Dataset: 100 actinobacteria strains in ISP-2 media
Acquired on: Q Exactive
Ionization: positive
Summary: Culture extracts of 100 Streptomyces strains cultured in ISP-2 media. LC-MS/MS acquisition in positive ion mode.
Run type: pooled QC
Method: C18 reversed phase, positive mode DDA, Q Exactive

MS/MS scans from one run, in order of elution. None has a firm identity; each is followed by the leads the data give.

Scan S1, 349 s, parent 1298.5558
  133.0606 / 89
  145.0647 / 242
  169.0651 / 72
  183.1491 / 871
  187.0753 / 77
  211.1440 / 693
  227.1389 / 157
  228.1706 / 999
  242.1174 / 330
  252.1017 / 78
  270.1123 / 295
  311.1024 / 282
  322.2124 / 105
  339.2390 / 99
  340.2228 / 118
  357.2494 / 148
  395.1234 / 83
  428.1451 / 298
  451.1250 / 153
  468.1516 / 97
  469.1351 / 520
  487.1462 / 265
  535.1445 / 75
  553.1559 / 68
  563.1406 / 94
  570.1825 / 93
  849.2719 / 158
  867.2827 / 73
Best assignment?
Unassigned.

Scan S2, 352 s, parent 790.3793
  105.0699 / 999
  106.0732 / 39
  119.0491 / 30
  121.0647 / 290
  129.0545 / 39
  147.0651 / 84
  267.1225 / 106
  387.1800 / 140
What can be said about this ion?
Likely formula C22H26O6 ([2M+NH4]+, ion C44H56NO12+). Another ion of the same compound would help confirm this.
Annotated peaks: m/z 105.0699 C8H9+ | m/z 121.0647 C8H9O+ | m/z 147.0651 C6H11O4+ | m/z 267.1225 C14H19O5+ | m/z 387.1800 C22H27O6+

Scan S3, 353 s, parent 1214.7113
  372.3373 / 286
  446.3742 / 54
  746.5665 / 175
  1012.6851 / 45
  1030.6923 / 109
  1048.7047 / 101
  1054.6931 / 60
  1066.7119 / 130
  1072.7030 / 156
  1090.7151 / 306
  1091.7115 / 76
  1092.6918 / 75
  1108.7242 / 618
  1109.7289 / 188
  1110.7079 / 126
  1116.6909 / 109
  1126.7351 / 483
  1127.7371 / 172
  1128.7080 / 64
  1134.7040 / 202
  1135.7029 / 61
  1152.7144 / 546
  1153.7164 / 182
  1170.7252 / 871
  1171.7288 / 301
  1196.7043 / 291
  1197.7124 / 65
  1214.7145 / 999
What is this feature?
Tentatively Malonylniphimycin, CNC(=N)NCCCC=CCCCC(C)CC(C)C1OC(=O)C(C)C(O)C=CC(C)C(O)CC(O)C(C)C(O)CCC(C)C(O)CC2(O)OC(CC(OC(=O)CC(=O)O)CC(O)CC(O)CC(O)C=CC=CC1C)CC(OC(=O)CC(=O)O)C2O or a related isomer (C61H103N3O21, [M+H]+). Class: Carboxylic acids and derivatives.
Candidates for C61H103N3O21 [M+H]+, with the chance of each: Malonylniphimycin, CNC(=N)NCCCC=CCCCC(C)CC(C)C1OC(=O)C(C)C(O)C=CC(C)C(O)CC(O)C(C)C(O)CCC(C)C(O)CC2(O)OC(CC(OC(=O)CC(=O)O)CC(O)CC(O)CC(O)C=CC=CC1C)CC(OC(=O)CC(=O)O)C2O 0.18 | not listed 0.82
Annotated peaks: m/z 372.3373 C24H42N3+ | m/z 446.3742 C27H48N3O2+ | m/z 746.5665 C43H76N3O7+ | m/z 1012.6851 C57H94N3O12+ | m/z 1030.6923 C57H96N3O13+ | m/z 1048.7047 C57H98N3O14+ | m/z 1054.6931 C59H96N3O13+ | m/z 1072.7030 C59H98N3O14+ | m/z 1090.7151 C59H100N3O15+ | m/z 1092.6918 C58H98N3O16+ | m/z 1108.7242 C59H102N3O16+ | m/z 1110.7079 C60H102O18+• | m/z 1126.7351 C59H104N3O17+ | m/z 1134.7040 C60H100N3O17+ | m/z 1152.7144 C60H102N3O18+ | m/z 1170.7252 C60H104N3O19+ | m/z 1196.7043 C61H102N3O20+ | m/z 1214.7145 C61H104N3O21+ precursor

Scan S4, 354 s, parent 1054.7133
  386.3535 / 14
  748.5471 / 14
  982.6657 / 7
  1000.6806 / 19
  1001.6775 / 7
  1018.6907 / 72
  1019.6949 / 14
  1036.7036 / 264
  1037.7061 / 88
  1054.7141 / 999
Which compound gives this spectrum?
Precursor loses H2O to 1036.7036, 2 H2O to 1018.6907.

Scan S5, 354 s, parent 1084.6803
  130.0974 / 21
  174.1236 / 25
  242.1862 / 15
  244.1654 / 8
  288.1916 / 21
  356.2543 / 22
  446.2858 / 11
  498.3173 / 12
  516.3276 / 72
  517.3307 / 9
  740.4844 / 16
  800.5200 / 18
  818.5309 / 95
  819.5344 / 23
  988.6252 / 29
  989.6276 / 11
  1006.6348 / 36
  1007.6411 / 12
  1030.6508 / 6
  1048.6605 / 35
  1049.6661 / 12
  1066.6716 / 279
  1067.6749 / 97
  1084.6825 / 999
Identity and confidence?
Precursor loses H2O to 1066.6716, 2 H2O to 1048.6605, C6H6 to 1006.6348. Fragments with one fitting formula: 174.1236 C7H16N3O2+, 130.0974 C5H12N3O+.

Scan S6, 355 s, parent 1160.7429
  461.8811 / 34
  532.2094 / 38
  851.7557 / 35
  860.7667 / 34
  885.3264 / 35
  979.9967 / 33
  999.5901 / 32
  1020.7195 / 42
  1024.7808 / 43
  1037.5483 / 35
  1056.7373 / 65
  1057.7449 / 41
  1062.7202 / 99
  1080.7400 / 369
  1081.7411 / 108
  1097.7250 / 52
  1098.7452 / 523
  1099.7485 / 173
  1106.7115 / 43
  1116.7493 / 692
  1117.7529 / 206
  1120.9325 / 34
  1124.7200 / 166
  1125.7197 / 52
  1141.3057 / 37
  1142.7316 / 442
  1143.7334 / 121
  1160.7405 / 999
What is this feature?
Best ion formula, uncertain: C59H106N3O19+. Another ion of the same compound would help confirm this.

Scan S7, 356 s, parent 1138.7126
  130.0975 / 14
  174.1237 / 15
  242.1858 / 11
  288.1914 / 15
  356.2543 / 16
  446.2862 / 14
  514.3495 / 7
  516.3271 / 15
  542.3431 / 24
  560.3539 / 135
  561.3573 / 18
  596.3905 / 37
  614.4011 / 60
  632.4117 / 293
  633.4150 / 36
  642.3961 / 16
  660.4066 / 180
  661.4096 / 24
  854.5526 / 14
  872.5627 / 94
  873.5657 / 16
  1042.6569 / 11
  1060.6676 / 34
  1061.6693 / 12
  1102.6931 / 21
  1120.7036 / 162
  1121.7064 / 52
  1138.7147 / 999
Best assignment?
Best ion formula, uncertain: C63H100N3O15+.
Annotated peaks: m/z 130.0975 C5H12N3O+ | m/z 174.1237 C7H16N3O2+ | m/z 288.1914 C13H26N3O4+ | m/z 356.2543 C18H34N3O4+ | m/z 446.2862 C21H40N3O7+ | m/z 632.4117 C31H58N3O10+ | m/z 642.3961 C32H56N3O10+ | m/z 660.4066 C32H58N3O11+ | m/z 854.5526 C48H76N3O10+ | m/z 872.5627 C48H78N3O11+ | m/z 1060.6676 C57H94N3O15+ | m/z 1102.6931 C63H96N3O13+ | m/z 1120.7036 C63H98N3O14+ | m/z 1138.7147 C63H100N3O15+ precursor

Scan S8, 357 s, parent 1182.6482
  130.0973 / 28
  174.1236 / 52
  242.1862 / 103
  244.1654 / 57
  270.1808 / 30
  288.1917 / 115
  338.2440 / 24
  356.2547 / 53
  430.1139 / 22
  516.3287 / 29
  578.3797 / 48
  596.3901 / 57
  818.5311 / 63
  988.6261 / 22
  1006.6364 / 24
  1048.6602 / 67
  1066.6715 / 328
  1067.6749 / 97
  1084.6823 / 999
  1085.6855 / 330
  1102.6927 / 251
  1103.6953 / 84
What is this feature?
Precursor loses SO3 to 1102.6927. Fragments with one fitting formula: 174.1236 C7H16N3O2+.

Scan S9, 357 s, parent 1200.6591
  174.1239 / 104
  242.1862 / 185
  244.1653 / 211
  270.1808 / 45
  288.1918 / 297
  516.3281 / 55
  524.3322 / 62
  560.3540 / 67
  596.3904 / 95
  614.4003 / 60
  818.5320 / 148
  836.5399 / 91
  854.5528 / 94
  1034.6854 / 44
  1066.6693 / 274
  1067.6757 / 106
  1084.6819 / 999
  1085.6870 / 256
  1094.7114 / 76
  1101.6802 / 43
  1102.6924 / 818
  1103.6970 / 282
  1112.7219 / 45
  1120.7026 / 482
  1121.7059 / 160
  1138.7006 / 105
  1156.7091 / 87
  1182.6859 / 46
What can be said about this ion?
Precursor loses SO3 to 1120.7026. Fragments with one fitting formula: 174.1239 C7H16N3O2+.

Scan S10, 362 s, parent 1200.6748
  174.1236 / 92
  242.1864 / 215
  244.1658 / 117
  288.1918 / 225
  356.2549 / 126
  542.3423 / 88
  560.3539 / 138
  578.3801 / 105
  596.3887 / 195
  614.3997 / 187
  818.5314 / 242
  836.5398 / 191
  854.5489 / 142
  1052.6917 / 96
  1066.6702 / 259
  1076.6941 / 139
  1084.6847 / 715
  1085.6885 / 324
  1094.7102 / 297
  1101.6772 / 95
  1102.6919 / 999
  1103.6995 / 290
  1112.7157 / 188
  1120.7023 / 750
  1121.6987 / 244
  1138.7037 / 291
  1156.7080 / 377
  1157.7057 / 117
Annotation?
Fragments with one fitting formula: 174.1236 C7H16N3O2+.

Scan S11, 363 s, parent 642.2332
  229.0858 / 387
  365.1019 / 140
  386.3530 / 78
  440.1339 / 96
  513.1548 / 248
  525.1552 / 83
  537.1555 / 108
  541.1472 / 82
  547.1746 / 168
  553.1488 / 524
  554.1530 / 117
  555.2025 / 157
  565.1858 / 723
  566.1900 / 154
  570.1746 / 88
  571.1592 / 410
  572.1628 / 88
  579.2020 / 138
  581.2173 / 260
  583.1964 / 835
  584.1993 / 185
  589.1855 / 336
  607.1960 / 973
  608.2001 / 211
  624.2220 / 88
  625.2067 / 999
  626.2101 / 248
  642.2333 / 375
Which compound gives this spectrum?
Candidate ion formulas, none certain: C36H36NO10+ (score 0.88, explains 81%). If C36H36NO10+: fragments: 625.2067 C36H33O10+, 624.2220 C36H34NO9+, 607.1960 C36H31O9+, 589.1855 C36H29O8+, 583.1964 C34H31O9+, 581.2173 C35H33O8+, 579.2020 C35H31O8+, 571.1592 C32H27O10+, 570.1746 C32H28NO9+, 565.1858 C34H29O8+, 555.2025 C33H31O8+, 553.1488 C32H25O9+, 547.1746 C34H27O7+, 537.1555 C32H25O8+, 525.1552 C31H25O8+, 513.1548 C30H25O8+, 440.1339 C23H22NO8+, 365.1019 C21H17O6+, 229.0858 C14H13O3+. Precursor loses NH3 to 625.2067, H2O + NH3 to 607.1960.

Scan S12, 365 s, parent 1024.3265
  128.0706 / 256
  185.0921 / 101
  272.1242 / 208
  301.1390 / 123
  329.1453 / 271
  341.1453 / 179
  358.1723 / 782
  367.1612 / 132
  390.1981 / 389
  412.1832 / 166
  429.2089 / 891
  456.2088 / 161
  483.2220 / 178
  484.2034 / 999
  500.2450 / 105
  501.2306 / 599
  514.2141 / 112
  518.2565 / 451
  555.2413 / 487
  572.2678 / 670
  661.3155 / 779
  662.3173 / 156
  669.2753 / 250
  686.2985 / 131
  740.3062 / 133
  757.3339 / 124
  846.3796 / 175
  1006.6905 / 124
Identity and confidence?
Fragments with one fitting formula: 128.0706 C6H10NO2+.

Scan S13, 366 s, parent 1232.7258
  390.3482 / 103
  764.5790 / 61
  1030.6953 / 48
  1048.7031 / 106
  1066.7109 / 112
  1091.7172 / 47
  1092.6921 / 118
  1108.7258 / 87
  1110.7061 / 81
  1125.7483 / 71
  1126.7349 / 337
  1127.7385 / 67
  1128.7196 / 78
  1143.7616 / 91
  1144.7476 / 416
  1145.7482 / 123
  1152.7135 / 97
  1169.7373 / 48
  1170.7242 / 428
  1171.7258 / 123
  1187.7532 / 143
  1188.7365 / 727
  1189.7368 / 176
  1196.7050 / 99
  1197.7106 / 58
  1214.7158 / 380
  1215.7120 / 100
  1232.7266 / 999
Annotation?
Best ion formula, uncertain: C61H106N3O22+. Another ion of the same compound would help confirm this.
Annotated peaks: m/z 390.3482 C24H44N3O+ | m/z 764.5790 C43H78N3O8+ | m/z 1030.6953 C57H96N3O13+ | m/z 1048.7031 C57H98N3O14+ | m/z 1091.7172 C56H103N2O18+ | m/z 1092.6921 C58H98N3O16+ | m/z 1108.7258 C59H102N3O16+ | m/z 1110.7061 C58H100N3O17+ | m/z 1126.7349 C59H104N3O17+ | m/z 1144.7476 C59H106N3O18+ | m/z 1152.7135 C60H102N3O18+ | m/z 1170.7242 C60H104N3O19+ | m/z 1188.7365 C60H106N3O20+ | m/z 1196.7050 C61H102N3O20+ | m/z 1214.7158 C61H104N3O21+ | m/z 1232.7266 C61H106N3O22+ precursor

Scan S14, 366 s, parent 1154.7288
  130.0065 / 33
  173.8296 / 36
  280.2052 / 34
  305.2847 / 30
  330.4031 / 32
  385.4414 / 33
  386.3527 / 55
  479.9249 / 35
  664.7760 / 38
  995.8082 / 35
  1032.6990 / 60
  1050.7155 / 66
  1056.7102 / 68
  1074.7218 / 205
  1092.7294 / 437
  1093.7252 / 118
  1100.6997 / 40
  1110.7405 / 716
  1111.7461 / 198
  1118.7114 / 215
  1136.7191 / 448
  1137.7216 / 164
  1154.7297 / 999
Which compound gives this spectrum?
Precursor loses H2O to 1136.7191, CO2 to 1110.7405.

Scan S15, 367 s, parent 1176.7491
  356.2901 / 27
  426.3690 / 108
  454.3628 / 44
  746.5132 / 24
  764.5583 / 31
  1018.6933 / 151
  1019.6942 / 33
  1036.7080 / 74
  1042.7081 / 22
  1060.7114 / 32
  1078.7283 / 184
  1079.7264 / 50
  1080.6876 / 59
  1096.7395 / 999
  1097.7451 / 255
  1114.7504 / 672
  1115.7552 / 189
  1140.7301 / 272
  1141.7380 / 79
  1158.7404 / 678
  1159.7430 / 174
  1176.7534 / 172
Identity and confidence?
Precursor loses H2O to 1158.7404, 2 H2O to 1140.7301.

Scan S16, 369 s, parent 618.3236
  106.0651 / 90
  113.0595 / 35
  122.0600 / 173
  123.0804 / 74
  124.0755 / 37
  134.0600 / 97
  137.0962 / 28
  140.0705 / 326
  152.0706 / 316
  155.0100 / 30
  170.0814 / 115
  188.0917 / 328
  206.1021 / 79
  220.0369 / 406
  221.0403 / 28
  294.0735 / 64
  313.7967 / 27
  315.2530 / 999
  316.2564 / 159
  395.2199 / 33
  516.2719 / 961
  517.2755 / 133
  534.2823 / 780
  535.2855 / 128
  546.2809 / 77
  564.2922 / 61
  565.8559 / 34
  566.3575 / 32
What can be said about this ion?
Candidate ion formulas, none certain: C31H49NNaO10+ (score 0.09, explains 92%). Fragments with one fitting formula: 170.0814 C8H12NO3+, 152.0706 C8H10NO2+, 140.0705 C7H10NO2+, 123.0804 C8H11O+, 122.0600 C7H8NO+, 106.0651 C7H8N+.

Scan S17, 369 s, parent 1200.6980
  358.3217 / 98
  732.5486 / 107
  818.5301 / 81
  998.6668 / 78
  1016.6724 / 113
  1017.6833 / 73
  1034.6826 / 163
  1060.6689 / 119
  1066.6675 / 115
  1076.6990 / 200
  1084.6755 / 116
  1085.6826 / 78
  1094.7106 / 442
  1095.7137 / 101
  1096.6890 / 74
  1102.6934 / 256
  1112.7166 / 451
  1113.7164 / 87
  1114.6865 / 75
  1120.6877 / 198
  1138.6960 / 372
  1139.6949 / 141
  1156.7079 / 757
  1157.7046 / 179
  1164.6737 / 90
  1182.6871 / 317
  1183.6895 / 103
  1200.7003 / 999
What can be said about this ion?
Best ion formula, uncertain: C60H102N3O21+.
Annotated peaks: m/z 358.3217 C23H40N3+ | m/z 818.5301 C45H74N2O11+• | m/z 998.6668 C56H92N3O12+ | m/z 1017.6833 C53H97N2O16+ | m/z 1060.6689 C57H94N3O15+ | m/z 1066.6675 C57H96NO17+ | m/z 1076.6990 C58H98N3O15+ | m/z 1094.7106 C58H100N3O16+ | m/z 1096.6890 C57H98N3O17+ | m/z 1112.7166 C58H102N3O17+ | m/z 1120.6877 C59H98N3O17+ | m/z 1156.7079 C59H102N3O19+ | m/z 1182.6871 C60H100N3O20+ | m/z 1200.7003 C60H102N3O21+ precursor

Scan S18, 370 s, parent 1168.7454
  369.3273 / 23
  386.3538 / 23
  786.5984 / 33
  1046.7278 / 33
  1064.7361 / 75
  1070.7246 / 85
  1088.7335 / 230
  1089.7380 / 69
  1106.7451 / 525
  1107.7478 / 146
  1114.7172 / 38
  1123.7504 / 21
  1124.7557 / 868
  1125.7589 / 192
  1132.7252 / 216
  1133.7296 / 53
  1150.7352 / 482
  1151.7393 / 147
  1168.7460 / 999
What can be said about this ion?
Best ion formula, uncertain: C61H106N3O18+.
Annotated peaks: m/z 1064.7361 C58H102N3O14+ | m/z 1070.7246 C60H100N3O13+ | m/z 1088.7335 C60H102N3O14+ | m/z 1106.7451 C60H104N3O15+ | m/z 1114.7172 C61H100N3O15+ | m/z 1124.7557 C60H106N3O16+ | m/z 1132.7252 C61H102N3O16+ | m/z 1150.7352 C61H104N3O17+ | m/z 1168.7460 C61H106N3O18+ precursor

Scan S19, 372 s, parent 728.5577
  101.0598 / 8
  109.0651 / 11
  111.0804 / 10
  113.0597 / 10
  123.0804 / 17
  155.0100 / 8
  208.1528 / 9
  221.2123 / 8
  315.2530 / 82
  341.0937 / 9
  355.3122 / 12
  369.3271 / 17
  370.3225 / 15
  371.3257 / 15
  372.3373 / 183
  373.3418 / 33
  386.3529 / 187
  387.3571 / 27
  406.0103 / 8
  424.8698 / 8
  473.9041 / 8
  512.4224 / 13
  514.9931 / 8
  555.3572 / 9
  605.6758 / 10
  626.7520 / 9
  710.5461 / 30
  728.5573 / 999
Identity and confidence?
Precursor loses H2O to 710.5461. Fragments with one fitting formula: 123.0804 C8H11O+, 113.0597 C6H9O2+, 111.0804 C7H11O+, 109.0651 C7H9O+.
